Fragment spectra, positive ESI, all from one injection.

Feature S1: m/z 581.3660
{"ms2": [[57.071,71,"C4H9+"],[67.055,70,"C5H7+"],[74.097,294],[81.070,131,"C6H9+"],[93.070,86,"C7H9+"],[95.086,166,"C7H11+"],[105.070,65,"C8H9+"],[107.086,97,"C8H11+"],[109.101,144,"C8H13+"],[119.086,91,"C9H11+"],[121.101,113],[123.117,60],[131.086,63,"C10H11+"],[133.101,100],[135.117,65],[145.101,77],[147.117,63],[171.117,83,"C13H15+"],[173.133,66,"C13H17+"],[191.180,96,"C14H23+"],[195.117,60,"C15H15+"],[581.365,1000,"C30H54NaO9+ (precursor)"]]}
Assignment: Composition C30H54NaO9+; not identified further. Another ion of the same compound would help confirm this. (p = 0.96). Retention time: 9.3 min.

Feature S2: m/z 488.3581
{"ms2": [[57.071,148,"C4H9+"],[69.070,80,"C5H9+"],[71.086,155,"C5H11+"],[74.097,189],[81.070,68,"C6H9+"],[87.045,76,"C4H7O2+"],[89.060,1000],[93.070,90,"C7H9+"],[95.086,97,"C7H11+"],[107.086,89,"C8H11+"],[109.101,65,"C8H13+"],[121.065,660,"C8H9O+"],[121.101,72],[133.086,361],[135.080,316,"C9H11O+"],[147.080,158,"C10H11O+"],[165.091,133,"C10H13O2+"],[233.190,130,"C16H25O+"],[277.216,190],[305.209,66],[338.341,84],[403.282,220]]}
Assignment: Tentatively CC(C)(C)CC(C)(C)c1ccc(OCCOCCOCCOCCOCCOCCO)cc1 or a related isomer (C26H46O7, [M+NH4]+). (p = 0.50). Retention time: 9.4 min.
Ranked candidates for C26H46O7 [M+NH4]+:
  CC(C)(C)CC(C)(C)c1ccc(OCCOCCOCCOCCOCCOCCO)cc1: 18%
  CCCCCCCCc1ccc(OCCOCCOCCOCCOCCOCCO)cc1: 6%
  something else: 76%

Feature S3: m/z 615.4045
{"ms2": [[57.071,206,"C4H9+"],[59.050,1000,"C3H7O+"],[74.097,270],[81.070,357,"C6H9+"],[93.070,230,"C7H9+"],[95.086,383,"C7H11+"],[107.086,233,"C8H11+"],[109.101,315,"C8H13+"],[121.101,244],[123.117,245],[133.101,306],[147.081,196,"C10H11O+"],[147.117,226],[149.096,196,"C10H13O+"],[155.086,705,"C12H11+"],[159.117,229],[171.117,544,"C13H15+"],[173.132,304,"C13H17+"],[187.112,212,"C13H15O+"],[197.132,356,"C15H17+"],[211.148,914,"C16H19+"],[253.195,691,"C19H25+"]]}
Assignment: Best ion formula, uncertain: C40H55O5+. (p = 0.63). Retention time: 9.4 min.

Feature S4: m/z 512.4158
{"ms2": [[57.071,81,"C4H9+"],[71.086,27],[73.065,14],[74.097,591],[75.100,18],[85.102,15],[87.045,29],[89.060,1000,"C4H9O2+"],[90.064,48],[95.086,11],[107.071,14],[130.086,12],[133.086,502],[134.089,39],[177.112,112,"C8H17O4+"],[178.116,11],[239.149,15],[283.175,17],[327.201,59,"C14H31O8+"],[328.205,11]]}
Assignment: Best ion formula, uncertain: C26H58NO8+. (p = 0.89). Retention time: 9.5 min.

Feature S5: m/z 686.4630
{"ms2": [[57.071,270,"C4H9+"],[74.097,1000],[81.070,302,"C6H9+"],[89.060,247],[95.086,354,"C7H11+"],[107.086,227,"C8H11+"],[109.101,314,"C8H13+"],[121.101,279],[123.117,240],[133.101,249],[145.101,202],[147.117,202],[159.117,261],[173.132,267,"C13H17+"],[211.148,242,"C16H19+"],[253.195,380,"C19H25+"],[271.206,236,"C19H27O+"],[301.215,203],[317.212,371,"C20H29O3+"],[337.177,618],[355.187,276],[671.392,826]]}
Assignment: Best ion formula, uncertain: C40H64NO8+. (p = 0.52). Retention time: 9.3 min.

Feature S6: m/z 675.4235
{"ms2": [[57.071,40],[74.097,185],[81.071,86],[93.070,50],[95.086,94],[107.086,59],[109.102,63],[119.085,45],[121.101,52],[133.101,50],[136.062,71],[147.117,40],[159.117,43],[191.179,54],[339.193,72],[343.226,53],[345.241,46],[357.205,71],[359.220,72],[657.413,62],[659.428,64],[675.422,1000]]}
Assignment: Precursor loses H2O to 657.413. Low-mass fragments fit 136.062 C5H6N5+, 119.085 C9H11+, 109.102 C8H13+, 107.086 C8H11+, 95.086 C7H11+. Often a marker: 136.062 (protonated adenine); isomers are possible. Retention time: 9.5 min.

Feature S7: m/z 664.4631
{"ms2": [[57.071,188,"C4H9+"],[69.071,107,"C5H9+"],[71.086,134,"C5H11+"],[74.097,359],[81.070,147,"C6H9+"],[87.045,145,"C4H7O2+"],[89.060,1000,"C4H9O2+"],[93.070,121,"C7H9+"],[95.086,179,"C7H11+"],[107.086,147,"C8H11+"],[109.102,161,"C8H13+"],[119.086,123,"C9H11+"],[121.065,580,"C8H9O+"],[121.101,112],[133.086,415],[133.101,105],[135.081,233,"C9H11O+"],[147.080,271,"C10H11O+"],[149.096,234,"C10H13O+"],[191.179,110,"C14H23+"],[233.190,144,"C16H25O+"],[277.216,165,"C18H29O2+"]]}
Assignment: Best ion formula, uncertain: C34H66NO11+. (p = 0.58). Retention time: 9.4 min.

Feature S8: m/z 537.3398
{"ms2": [[57.071,60,"C4H9+"],[69.071,58,"C5H9+"],[71.086,44,"C5H11+"],[74.097,142],[81.070,89,"C6H9+"],[89.060,87],[93.070,49,"C7H9+"],[95.086,104,"C7H11+"],[107.086,67,"C8H11+"],[109.102,82,"C8H13+"],[119.086,44,"C9H11+"],[121.101,48],[123.116,46],[133.101,45],[135.117,49],[145.101,37],[147.117,49],[149.133,37,"C11H17+"],[161.132,37,"C12H17+"],[191.180,53,"C14H23+"],[216.983,42],[537.339,1000,"C28H50NaO8+ (precursor)"]]}
Assignment: C28H50NaO8+; most likely C28H50O8 as [M+Na]+. No structure assigned. Another ion of the same compound would help confirm this. (p = 0.71). Retention time: 9.4 min.

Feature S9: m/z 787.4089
{"ms2": [[67.055,130,"C5H7+"],[74.097,440],[81.070,225,"C6H9+"],[93.070,115,"C7H9+"],[95.086,252,"C7H11+"],[107.086,147,"C8H11+"],[109.102,198,"C8H13+"],[119.086,89,"C9H11+"],[121.101,156],[122.081,152],[123.117,95],[133.101,117],[135.117,117],[145.101,93],[147.117,112],[261.221,92,"C18H29O+"],[279.232,229,"C18H31O2+"],[287.074,251,"C10H16NaO8+"],[533.146,96],[541.335,450,"C27H50NaO9+"],[542.338,168],[787.407,1000,"C37H64NaO16+ (precursor)"]]}
Assignment: C37H64NaO16+; most likely C37H64O16 as [M+Na]+. No structure assigned. Another ion of the same compound would help confirm this. (p = 0.86). Retention time: 9.3 min.

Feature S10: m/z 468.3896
{"ms2": [[57.071,83,"C4H9+"],[69.070,16],[71.086,36],[74.097,599],[75.100,17],[81.070,20],[85.102,18],[87.045,20],[89.060,1000],[90.063,45],[95.086,21],[107.071,18],[107.086,16],[109.101,17],[121.101,15],[133.086,471],[134.089,33],[177.112,116],[195.122,24],[239.149,24],[283.175,118,"C12H27O7+"],[284.178,20]]}
Assignment: Best ion formula, uncertain: C24H54NO7+. (p = 0.77). Retention time: 9.5 min.

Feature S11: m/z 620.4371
{"ms2": [[57.071,122,"C4H9+"],[71.086,131,"C5H11+"],[74.097,65],[87.045,121,"C4H7O2+"],[89.060,1000,"C4H9O2+"],[91.055,72,"C7H7+"],[93.070,69,"C7H9+"],[95.086,77,"C7H11+"],[107.086,78,"C8H11+"],[109.102,65,"C8H13+"],[121.065,512,"C8H9O+"],[121.101,65],[133.086,388],[135.080,360,"C9H11O+"],[147.080,186,"C10H11O+"],[149.096,87,"C10H13O+"],[163.112,90,"C11H15O+"],[165.091,76,"C10H13O2+"],[177.112,75,"C8H17O4+"],[191.179,67,"C14H23+"],[233.190,118,"C16H25O+"],[277.216,170,"C18H29O2+"]]}
Assignment: Best ion formula, uncertain: C32H62NO10+. A better scan would help confirm this. (p = 0.82). Retention time: 9.4 min.

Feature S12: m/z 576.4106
{"ms2": [[57.071,118,"C4H9+"],[69.071,87,"C5H9+"],[71.086,124,"C5H11+"],[74.097,182],[81.070,74,"C6H9+"],[87.044,85,"C4H7O2+"],[89.060,1000,"C4H9O2+"],[95.086,108,"C7H11+"],[105.070,70,"C8H9+"],[107.086,89,"C8H11+"],[109.101,88,"C8H13+"],[119.086,78,"C9H11+"],[121.065,531,"C8H9O+"],[121.101,72],[133.086,417],[135.080,334,"C9H11O+"],[147.080,226,"C10H11O+"],[149.096,324,"C10H13O+"],[191.179,90,"C14H23+"],[216.933,66],[233.190,77,"C16H25O+"],[277.216,195,"C18H29O2+"]]}
Assignment: Tentatively Anapoe-X-114, CC(C)(C)CC(C)(C)c1ccc(OCCOCCOCCOCCOCCOCCOCCOCCO)cc1 or a related isomer (C30H54O9, [M+NH4]+). (p = 0.51). Retention time: 9.4 min.
Ranked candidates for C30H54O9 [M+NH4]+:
  Anapoe-X-114, CC(C)(C)CC(C)(C)c1ccc(OCCOCCOCCOCCOCCOCCOCCOCCO)cc1: 41%
  CCCCCCCCc1ccc(OCCOCCOCCOCCOCCOCCOCCOCCO)cc1: 9%
  something else: 50%

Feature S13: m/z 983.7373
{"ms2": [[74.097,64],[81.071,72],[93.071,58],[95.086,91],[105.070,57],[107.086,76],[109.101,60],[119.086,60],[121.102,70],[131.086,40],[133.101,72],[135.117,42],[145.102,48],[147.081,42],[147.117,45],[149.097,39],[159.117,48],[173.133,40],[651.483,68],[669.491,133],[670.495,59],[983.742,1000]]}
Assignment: Low-mass fragments fit 149.097 C10H13O+, 131.086 C10H11+, 119.086 C9H11+, 109.101 C8H13+, 107.086 C8H11+, 105.070 C8H9+, 95.086 C7H11+. Retention time: 9.6 min.

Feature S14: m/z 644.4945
{"ms2": [[57.071,317,"C4H9+"],[69.070,92,"C5H9+"],[71.086,238,"C5H11+"],[74.097,343],[81.070,149,"C6H9+"],[85.102,164,"C6H13+"],[87.045,76,"C4H7O2+"],[89.060,1000,"C4H9O2+"],[93.070,75,"C7H9+"],[95.086,192,"C7H11+"],[107.086,127,"C8H11+"],[109.102,153,"C8H13+"],[121.101,110],[123.117,81],[133.086,374],[133.101,90],[135.117,74],[147.117,81],[159.117,90],[173.133,100,"C13H17+"],[177.112,90,"C8H17O4+"],[191.180,112,"C14H23+"]]}
Assignment: Best ion formula, uncertain: C32H70NO11+. (p = 0.75). Retention time: 9.6 min.

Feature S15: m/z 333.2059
{"ms2": [[58.066,442],[69.070,262,"C5H9+"],[76.076,394],[81.070,487,"C6H9+"],[93.070,374,"C7H9+"],[95.086,595,"C7H11+"],[107.086,528,"C8H11+"],[109.102,657,"C8H13+"],[119.086,306,"C9H11+"],[121.101,465],[133.101,338],[145.101,328],[147.117,282],[159.117,347],[185.132,270,"C14H17+"],[216.778,316],[241.195,260,"C18H25+"],[251.179,276],[269.190,1000,"C19H25O+"],[287.201,684,"C19H27O2+"],[315.195,839,"C20H27O3+"],[333.206,973,"C20H29O4+ (precursor)"]]}
Assignment: C20H29O4+; most likely C20H28O4 as [M+H]+. No structure assigned. Class: Prenol lipids. (p = 0.80). Retention time: 9.4 min.

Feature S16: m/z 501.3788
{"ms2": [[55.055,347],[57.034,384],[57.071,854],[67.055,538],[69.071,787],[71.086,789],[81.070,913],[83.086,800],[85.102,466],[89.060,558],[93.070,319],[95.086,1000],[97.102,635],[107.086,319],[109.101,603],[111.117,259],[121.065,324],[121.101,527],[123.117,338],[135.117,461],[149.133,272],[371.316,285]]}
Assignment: Low-mass fragments fit 149.133 C11H17+, 121.065 C8H9O+, 111.117 C8H15+, 109.101 C8H13+, 107.086 C8H11+, 97.102 C7H13+, 95.086 C7H11+, 93.070 C7H9+, 89.060 C4H9O2+, 85.102 C6H13+, 83.086 C6H11+, 81.070 C6H9+. Often a marker: 89.060 (polyethylene glycol unit); isomers are possible. Retention time: 9.6 min.

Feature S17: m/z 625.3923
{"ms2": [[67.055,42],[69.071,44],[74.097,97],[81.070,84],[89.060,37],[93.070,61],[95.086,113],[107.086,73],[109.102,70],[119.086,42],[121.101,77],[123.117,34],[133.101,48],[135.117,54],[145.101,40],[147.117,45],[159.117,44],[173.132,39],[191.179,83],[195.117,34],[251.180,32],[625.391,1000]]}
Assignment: Low-mass fragments fit 119.086 C9H11+, 109.102 C8H13+, 107.086 C8H11+, 95.086 C7H11+, 93.070 C7H9+, 89.060 C4H9O2+, 74.097 C4H12N+. Often a marker: 89.060 (polyethylene glycol unit); isomers are possible. Retention time: 9.4 min.

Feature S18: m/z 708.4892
{"ms2": [[57.071,207,"C4H9+"],[71.086,166,"C5H11+"],[74.097,713],[81.070,151,"C6H9+"],[87.045,180,"C4H7O2+"],[89.060,1000,"C4H9O2+"],[91.055,103,"C7H7+"],[93.070,129,"C7H9+"],[95.086,161,"C7H11+"],[107.086,147,"C8H11+"],[109.101,131,"C8H13+"],[119.086,129,"C9H11+"],[121.065,503,"C8H9O+"],[121.101,113],[133.086,369],[133.101,120],[135.081,174,"C9H11O+"],[147.081,234,"C10H11O+"],[149.096,157,"C10H13O+"],[151.061,167],[233.190,124,"C16H25O+"],[277.216,151,"C18H29O2+"]]}
Assignment: Best ion formula, uncertain: C36H70NO12+. A better scan would help confirm this. (p = 0.90). Retention time: 9.3 min.

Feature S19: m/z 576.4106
{"ms2": [[69.071,281,"C5H9+"],[74.097,1000],[81.070,537,"C6H9+"],[93.070,361,"C7H9+"],[95.086,688,"C7H11+"],[107.086,477,"C8H11+"],[109.102,575,"C8H13+"],[119.086,341,"C9H11+"],[121.101,500],[123.117,344],[126.055,330],[133.102,374],[135.117,293],[144.066,738],[147.081,326,"C10H11O+"],[147.117,266],[159.116,291],[173.132,338,"C13H17+"],[191.180,436,"C14H23+"],[229.159,412,"C16H21O+"],[231.174,363,"C16H23O+"],[576.414,564,"C30H58NO9+ (precursor)"]]}
Assignment: Composition C30H58NO9+; not identified further. A better scan would help confirm this. (p = 0.97). Retention time: 9.5 min.

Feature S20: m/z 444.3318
{"ms2": [[57.071,156,"C4H9+"],[69.070,158,"C5H9+"],[71.086,163,"C5H11+"],[74.097,127],[81.070,100,"C6H9+"],[89.060,1000],[93.070,139,"C7H9+"],[95.086,106,"C7H11+"],[107.086,79,"C8H11+"],[109.101,90,"C8H13+"],[119.086,78,"C9H11+"],[121.065,803,"C8H9O+"],[122.068,72],[133.086,365],[135.081,269,"C9H11O+"],[147.081,177,"C10H11O+"],[163.112,93,"C11H15O+"],[165.091,191,"C10H13O2+"],[216.883,117],[233.189,118],[277.216,161],[338.341,117]]}
Assignment: Tentatively CC(C)(C)CC(C)(C)c1ccc(OCCOCCOCCOCCOCCO)cc1 or a related isomer (C24H42O6, [M+NH4]+). (p = 0.52). Retention time: 9.5 min.
Ranked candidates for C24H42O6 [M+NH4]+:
  CC(C)(C)CC(C)(C)c1ccc(OCCOCCOCCOCCOCCO)cc1: 36%
  something else: 64%

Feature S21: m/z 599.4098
{"ms2": [[57.071,296,"C4H9+"],[69.071,108,"C5H9+"],[71.086,201,"C5H11+"],[74.097,303],[81.070,189,"C6H9+"],[85.102,117,"C6H13+"],[89.060,1000],[93.070,112,"C7H9+"],[95.086,203,"C7H11+"],[107.086,140,"C8H11+"],[109.102,175,"C8H13+"],[121.102,164],[133.086,358],[133.101,123],[145.101,139],[147.117,110],[171.117,153,"C13H15+"],[173.132,124,"C13H17+"],[195.117,166,"C15H15+"],[251.179,108,"C19H23+"],[269.227,136,"C20H29+"],[343.263,110,"C23H35O2+"]]}
Assignment: Best ion formula, uncertain: C40H55O4+. A better scan would help confirm this. (p = 0.75). Retention time: 9.5 min.

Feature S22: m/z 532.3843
{"ms2": [[57.071,223,"C4H9+"],[69.071,103,"C5H9+"],[71.086,160,"C5H11+"],[74.097,582],[81.070,80,"C6H9+"],[87.045,96,"C4H7O2+"],[89.060,1000],[91.055,79,"C7H7+"],[93.070,91,"C7H9+"],[95.086,87,"C7H11+"],[107.086,81,"C8H11+"],[109.102,83,"C8H13+"],[119.086,72,"C9H11+"],[121.065,609,"C8H9O+"],[133.086,431],[135.081,218,"C9H11O+"],[147.081,191,"C10H11O+"],[149.096,106,"C10H13O+"],[165.091,93,"C10H13O2+"],[177.112,76],[233.190,189,"C16H25O+"],[277.216,211,"C18H29O2+"]]}
Assignment: Best ion formula, uncertain: C28H54NO8+. (p = 0.76). Retention time: 9.4 min.

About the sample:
Source given for the study: environmental samples
Instrument: Q Exactive HF
Preparation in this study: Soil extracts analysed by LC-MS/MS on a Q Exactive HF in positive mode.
Sample metadata: setting: forest; material: forest soil; method: positive mode LC-MS/MS, Q Exactive HF
Project: Tuebingen Forest Soil Meta-Metabolome
Accession: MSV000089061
